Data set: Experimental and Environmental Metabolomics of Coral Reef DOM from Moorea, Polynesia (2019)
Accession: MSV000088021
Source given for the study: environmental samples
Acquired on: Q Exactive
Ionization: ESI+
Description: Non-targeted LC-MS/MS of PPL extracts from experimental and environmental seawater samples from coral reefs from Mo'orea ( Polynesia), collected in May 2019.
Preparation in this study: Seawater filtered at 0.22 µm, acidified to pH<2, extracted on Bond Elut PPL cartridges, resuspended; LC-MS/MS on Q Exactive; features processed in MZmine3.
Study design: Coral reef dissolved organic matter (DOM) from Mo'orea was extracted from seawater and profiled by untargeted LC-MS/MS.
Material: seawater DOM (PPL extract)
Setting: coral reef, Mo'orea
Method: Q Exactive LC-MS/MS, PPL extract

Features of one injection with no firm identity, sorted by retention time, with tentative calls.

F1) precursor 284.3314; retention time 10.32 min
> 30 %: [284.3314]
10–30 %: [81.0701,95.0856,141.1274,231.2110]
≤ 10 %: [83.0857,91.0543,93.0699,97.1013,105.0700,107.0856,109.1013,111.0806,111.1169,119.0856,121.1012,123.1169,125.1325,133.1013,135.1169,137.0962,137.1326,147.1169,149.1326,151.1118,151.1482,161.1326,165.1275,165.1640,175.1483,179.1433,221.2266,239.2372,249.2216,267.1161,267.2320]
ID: Tentative composition C19H42N+. A better scan would help confirm this.

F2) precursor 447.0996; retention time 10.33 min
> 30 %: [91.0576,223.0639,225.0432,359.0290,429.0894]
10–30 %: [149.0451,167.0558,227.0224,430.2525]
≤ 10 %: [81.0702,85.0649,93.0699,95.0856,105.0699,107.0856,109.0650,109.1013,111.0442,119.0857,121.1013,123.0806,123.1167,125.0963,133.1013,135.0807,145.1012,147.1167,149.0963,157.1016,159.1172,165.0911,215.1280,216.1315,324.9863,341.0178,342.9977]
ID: Reads as siloxane background ion. Estimated probability 0.95.

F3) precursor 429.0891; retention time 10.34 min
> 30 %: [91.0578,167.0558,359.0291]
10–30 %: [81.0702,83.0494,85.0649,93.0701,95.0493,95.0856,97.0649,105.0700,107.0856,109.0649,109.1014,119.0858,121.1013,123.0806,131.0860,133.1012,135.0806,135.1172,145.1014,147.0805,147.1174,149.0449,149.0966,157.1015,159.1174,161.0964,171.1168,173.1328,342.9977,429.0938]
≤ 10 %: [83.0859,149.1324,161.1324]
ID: Reads as siloxane background ion. A better scan would help confirm this. Estimated probability 0.93.

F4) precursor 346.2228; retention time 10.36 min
> 30 %: [113.0599 [C6H9O2+],141.0912 [C8H13O2+]]
10–30 %: [265.1226,329.2139]
≤ 10 %: [81.0702 [C6H9+],85.0651,93.0701,95.0856 [C7H11+],105.0702 [C8H9+],107.0857 [C8H11+],109.1014 [C8H13+],119.0858,121.1014 [C9H13+],133.1014,135.0804 [C9H11O+],135.1168,153.0911,163.0755 [C10H11O2+],167.1070 [C10H15O2+],209.1533 [C13H21O2+],219.1749,223.1123,251.2011 [C16H27O2+ (CH5NO4 lost)],290.1176,297.1465,301.2183,311.2011]
ID: Likely formula C17H28O6 ([M+NH4]+, ion C17H32NO6+). Estimated probability 0.87.

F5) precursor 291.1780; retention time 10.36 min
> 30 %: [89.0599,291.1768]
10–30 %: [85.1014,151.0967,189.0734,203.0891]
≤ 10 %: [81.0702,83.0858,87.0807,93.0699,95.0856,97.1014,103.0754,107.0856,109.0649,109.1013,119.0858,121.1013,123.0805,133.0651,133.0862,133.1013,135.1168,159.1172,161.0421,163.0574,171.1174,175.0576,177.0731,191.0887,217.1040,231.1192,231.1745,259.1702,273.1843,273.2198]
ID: Tentative composition C18H27OS+. A better scan would help confirm this.

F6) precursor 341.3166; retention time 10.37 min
> 30 %: [81.0701 [C6H9+],95.0857 [C7H11+],279.2324,296.2590 [C18H34NO2+ (C2H7N lost)]]
10–30 %: [83.0858 [C6H11+],93.0700 [C7H9+],107.0857 [C8H11+],109.1013 [C8H13+],121.1013 [C9H13+],123.1170 [C9H15+],133.1012 [C10H13+],135.1170 [C10H15+],149.1326 [C11H17+],153.1276 [C10H17O+],233.2269 [C17H29+],243.2114,261.2219,323.2017]
≤ 10 %: [79.0545 [C6H7+],85.0651 [C5H9O+],97.0650 [C6H9O+],97.1013 [C7H13+],111.0806 [C7H11O+],119.0858 [C9H11+],123.0807 [C8H11O+],131.0858 [C10H11+],137.1327 [C10H17+],147.1169 [C11H15+],161.1326 [C12H17+],163.1483 [C12H19+],170.1181 [C9H16NO2+],173.1328 [C13H17+],278.2477 [C18H32NO+ (C2H9NO lost)],281.1540,281.1903,305.1913]
ID: Tentative composition C20H41N2O2+. This ion alone may not settle the call. Estimated probability 0.64.

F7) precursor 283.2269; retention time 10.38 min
> 30 %: [81.0701 [C6H9+],95.0856 [C7H11+],107.0857 [C8H11+],109.1013 [C8H13+],121.1013 [C9H13+],123.1168 [C9H15+],223.1490,241.1591,251.1095,265.1595,265.2172 [C17H29O2+ (H2O lost)],266.1129]
10–30 %: [83.0858 [C6H11+],85.0650 [C5H9O+],93.0701 [C7H9+],97.0649 [C6H9O+],97.1013 [C7H13+],105.0699 [C8H9+],109.0649 [C7H9O+],119.0857 [C9H11+],123.0804 [C8H11O+],133.1012 [C10H13+],135.1168 [C10H15+],137.1327 [C10H17+],145.1014 [C11H13+],147.1171 [C11H15+],149.1327 [C11H17+],159.1174,163.1483 [C12H19+],195.1171,209.1325,223.1135,227.1072,237.1646,247.2058 [C17H27O+ (2 H2O lost)],255.1746]
ID: The ion is C17H31O3+. Estimated probability 0.99.

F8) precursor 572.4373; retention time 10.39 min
> 30 %: [89.0599 [C4H9O2+],133.0861 [C6H13O3+]]
10–30 %: [85.1014 [C6H13+],177.1124 [C8H17O4+]]
≤ 10 %: [83.0857,87.0442 [C4H7O2+],117.0911 [C6H13O2+],141.1639,221.1384,229.2166 [C14H29O2+],273.2427 [C16H33O3+],415.2538 [C18H39O10+],555.4109 [C28H59O10+ (NH3 lost)]]
ID: Tentatively CCCCCCCCCCOCCOCCOCCOCCOCCOCCOCCOCCOCCO or a related isomer (C28H58O10, [M+NH4]+). Estimated probability 0.56.
Possible structures for C28H58O10 [M+NH4]+ (probability): 56% CCCCCCCCCCOCCOCCOCCOCCOCCOCCOCCOCCOCCO | 3% CC(C)CCCCCCCOCCOCCOCCOCCOCCOCCOCCOCCOCCO | 41% none of these

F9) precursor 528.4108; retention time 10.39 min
> 30 %: [89.0598 [C4H9O2+],133.0860 [C6H13O3+]]
10–30 %: [85.1013 [C6H13+],177.1122 [C8H17O4+]]
≤ 10 %: [83.0857,87.0442 [C4H7O2+],117.0910 [C6H13O2+],221.1385,229.2164 [C14H29O2+],273.2426 [C16H33O3+],371.2279 [C16H35O9+],511.3841 [C26H55O9+ (NH3 lost)]]
ID: Tentatively CCCCCCCCCCOCCOCCOCCOCCOCCOCCOCCOCCO or a related isomer (C26H54O9, [M+NH4]+). Estimated probability 0.70.
Possible structures for C26H54O9 [M+NH4]+ (probability): 70% CCCCCCCCCCOCCOCCOCCOCCOCCOCCOCCOCCO | 30% none of these

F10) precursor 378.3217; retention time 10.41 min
> 30 %: [145.1225 [C8H17O2+],378.3167]
10–30 %: [81.0701 [C6H9+],95.0856 [C7H11+],109.1013 [C8H13+],211.2059,343.2267,361.2383]
≤ 10 %: [83.0856 [C6H11+],85.0649 [C5H9O+],93.0700 [C7H9+],97.0653 [C6H9O+],97.1012 [C7H13+],105.0698 [C8H9+],107.0855 [C8H11+],109.0649 [C7H9O+],119.0856 [C9H11+],121.1013 [C9H13+],123.0808 [C8H11O+],123.1170 [C9H15+],131.0856 [C10H11+],133.1012 [C10H13+],135.1170 [C10H15+],137.0963 [C9H13O+],147.1170 [C11H15+],159.1172 [C12H15+],161.1335 [C12H17+],189.0905,245.2266 [C18H29+],263.2377 [C18H31O+],280.2644 [C18H34NO+ (C2H10O4 lost)],301.1798,301.2168,315.2282,325.2173,329.2142]
ID: Likely formula C20H40O5 ([M+NH4]+, ion C20H44NO5+). A better scan would help confirm this. Estimated probability 0.83.
Possible structures (probability): 48% 1,6,11,16,21-pentaoxacyclopentacosane, C1CCOCCCCOCCCCOCCCCOCCCCOC1 as [M+NH4]+ | 4% 4-[4-[4-[4-(4-aminobutoxy)butoxy]butoxy]butoxy]butan-1-ol, NCCCCOCCCCOCCCCOCCCCOCCCCO as [M+H]+ | 48% none of these

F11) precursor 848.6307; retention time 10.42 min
> 30 %: [117.0912 [C6H13O2+],175.1332 [C9H19O3+]]
10–30 %: [115.0755 [C6H11O2+],233.1749 [C12H25O4+]]
≤ 10 %: [87.0443 [C4H7O2+],97.0649 [C6H9O+],99.0805 [C6H11O+],101.0963 [C6H13O+],157.1226 [C9H17O2+],291.2179]
ID: [M+NH4]+ of C42H86O15, probably CC(O)COC(C)COC(C)COC(C)COC(C)COC(C)COC(C)COC(C)COC(C)COC(C)COC(C)COC(C)COC(C)COC(C)CO. Estimated probability 0.78.
Possible structures for C42H86O15 [M+NH4]+ (probability): 78% CC(O)COC(C)COC(C)COC(C)COC(C)COC(C)COC(C)COC(C)COC(C)COC(C)COC(C)COC(C)COC(C)COC(C)CO | 22% none of these

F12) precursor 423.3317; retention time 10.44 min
> 30 %: [89.0599 [C4H9O2+],133.0861 [C6H13O3+]]
10–30 %: [85.1014 [C6H13+],149.0235]
≤ 10 %: [83.0858 [C6H11+],177.1125 [C8H17O4+],283.1751]
ID: Tentatively CCCCCCCCCCOCCOCCOCCOCCOCCOCCO or a related isomer (C22H46O7, [M+H]+). Class: Organooxygen compounds. Estimated probability 0.61.
Possible structures for C22H46O7 [M+H]+ (probability): 61% CCCCCCCCCCOCCOCCOCCOCCOCCOCCO | 5% CCCCCC(CCC)COCCOCCOCCOCCOCCOCCO | 34% none of these

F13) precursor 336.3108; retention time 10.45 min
> 30 %: [89.0599,133.0861]
10–30 %: [85.1014 [C6H13+],86.1047,90.0632,134.0895,151.0967 [C6H15O4+],195.1230]
≤ 10 %: [83.0858 [C6H11+],107.0705 [C4H11O3+],177.1122,178.1159,196.1263,213.1854,263.2377,291.2538 [C16H35O4+ (C2H7N lost)]]
ID: [M+NH4]+ of C18H38O4; probably Triethylene Glycol Monododecyl Ether, CCCCCCCCCCCCOCCOCCOCCO or a near isomer. Estimated probability 0.78.
Possible structures for C18H38O4 [M+NH4]+ (probability): 31% Triethylene Glycol Monododecyl Ether, CCCCCCCCCCCCOCCOCCOCCO | 69% none of these

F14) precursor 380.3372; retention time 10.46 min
> 30 %: [89.0599,133.0861,195.1230 [C8H19O5+],335.2798 [C18H39O5+ (C2H7N lost)],380.3342 [precursor]]
10–30 %: [85.1014 [C6H13+],177.1126,213.1850]
≤ 10 %: [81.0702,83.0859,90.0632,95.0857 [C7H11+],107.0703 [C4H11O3+],109.1014 [C8H13+],134.0895,151.0965 [C6H15O4+],229.2163,363.2896]
ID: [M+NH4]+ of C20H42O5; probably 3,6,9,12-Tetraoxatetracosan-1-ol, CCCCCCCCCCCCOCCOCCOCCOCCO or a near isomer. Estimated probability 0.90.
Possible structures for C20H42O5 [M+NH4]+ (probability): 28% 3,6,9,12-Tetraoxatetracosan-1-ol, CCCCCCCCCCCCOCCOCCOCCOCCO | 72% none of these

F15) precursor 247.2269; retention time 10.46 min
> 30 %: [89.0598,107.0704 [C4H11O3+],124.0871]
10–30 %: [85.1014 [C6H13+]]
≤ 10 %: [103.0391,117.0547,135.0653,148.0870]
ID: The ion is C14H31O3+. Class: Organooxygen compounds. Estimated probability 1.00.

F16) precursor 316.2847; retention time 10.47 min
> 30 %: [88.0759 [C4H10NO+],106.0864 [C4H12NO2+]]
10–30 %: [255.2323 [C16H31O2+ (C2H7NO lost)],316.2874 [precursor]]
≤ 10 %: [81.0702 [C6H9+],83.0857,95.0856 [C7H11+],109.1013 [C8H13+],123.1170,267.1963,298.2744]
ID: Likely formula C18H37NO3 ([M+H]+, ion C18H38NO3+). Estimated probability 0.96.
Possible structures for C18H37NO3 [M+H]+ (probability): 30% N,N-bis(2-hydroxyethyl)tetradecanamide, CCCCCCCCCCCCCC(=O)N(CCO)CCO | 70% none of these
